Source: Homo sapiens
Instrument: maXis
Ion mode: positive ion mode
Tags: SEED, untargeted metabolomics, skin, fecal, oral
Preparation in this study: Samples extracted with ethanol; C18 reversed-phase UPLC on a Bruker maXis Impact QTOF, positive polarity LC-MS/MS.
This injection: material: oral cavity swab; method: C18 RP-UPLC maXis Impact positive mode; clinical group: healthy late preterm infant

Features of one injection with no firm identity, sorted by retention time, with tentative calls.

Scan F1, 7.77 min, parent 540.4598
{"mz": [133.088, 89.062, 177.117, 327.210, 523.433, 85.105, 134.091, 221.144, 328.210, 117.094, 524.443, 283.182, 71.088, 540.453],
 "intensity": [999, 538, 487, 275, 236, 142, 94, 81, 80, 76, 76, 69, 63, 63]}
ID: Tentative composition C32H62NO5+. A better scan would help confirm this.
Fragment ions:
328.210: C17H30NO5+
523.433: C32H59O5+

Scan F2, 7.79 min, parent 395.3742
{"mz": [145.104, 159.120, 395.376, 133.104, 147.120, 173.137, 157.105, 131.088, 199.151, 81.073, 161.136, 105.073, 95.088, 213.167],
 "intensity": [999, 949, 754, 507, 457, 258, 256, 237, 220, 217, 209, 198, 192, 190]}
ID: No confident formula. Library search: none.

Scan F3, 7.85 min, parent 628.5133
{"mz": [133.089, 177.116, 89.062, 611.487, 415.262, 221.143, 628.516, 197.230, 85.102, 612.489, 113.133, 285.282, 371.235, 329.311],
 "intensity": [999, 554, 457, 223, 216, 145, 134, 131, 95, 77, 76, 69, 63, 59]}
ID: Precursor loses NH3 to 611.487. Low-mass fragments fit 113.133 C8H17+, 89.062 C4H9O2+, 85.102 C6H13+. Often a marker: 89.062 (polyethylene glycol unit); isomers are possible. No confident formula. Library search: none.

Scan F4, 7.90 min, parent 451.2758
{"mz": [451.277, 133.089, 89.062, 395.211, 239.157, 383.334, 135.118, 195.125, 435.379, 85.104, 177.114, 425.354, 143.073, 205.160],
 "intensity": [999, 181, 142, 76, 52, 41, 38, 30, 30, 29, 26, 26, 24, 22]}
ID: Precursor loses C4H8 to 395.211. Low-mass fragments fit 135.118 C10H15+. No confident formula. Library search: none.

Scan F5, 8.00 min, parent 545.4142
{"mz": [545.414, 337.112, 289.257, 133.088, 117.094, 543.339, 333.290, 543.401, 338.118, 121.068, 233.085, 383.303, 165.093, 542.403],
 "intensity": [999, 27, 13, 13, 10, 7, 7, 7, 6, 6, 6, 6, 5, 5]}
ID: Tentative composition C32H58NaO5+. This ion alone may not settle the call.

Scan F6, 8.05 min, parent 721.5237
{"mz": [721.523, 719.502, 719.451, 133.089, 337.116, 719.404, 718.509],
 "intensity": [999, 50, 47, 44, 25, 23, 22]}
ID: Tentative composition C40H74NaO9+. This ion alone may not settle the call.

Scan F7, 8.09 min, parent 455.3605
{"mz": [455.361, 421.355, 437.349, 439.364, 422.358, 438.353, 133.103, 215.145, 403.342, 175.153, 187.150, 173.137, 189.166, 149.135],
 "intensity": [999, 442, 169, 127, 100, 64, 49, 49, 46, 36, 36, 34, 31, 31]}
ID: Precursor loses H2O to 437.349. Ranked ion formulas (unconfirmed): C24H47N4O4+, score 0.22. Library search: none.

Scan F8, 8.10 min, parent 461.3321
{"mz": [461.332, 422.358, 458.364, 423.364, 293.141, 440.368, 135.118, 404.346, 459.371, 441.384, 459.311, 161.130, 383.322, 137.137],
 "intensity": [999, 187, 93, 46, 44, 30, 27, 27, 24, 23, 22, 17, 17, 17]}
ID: Low-mass fragments fit 135.118 C10H15+. No confident formula. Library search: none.
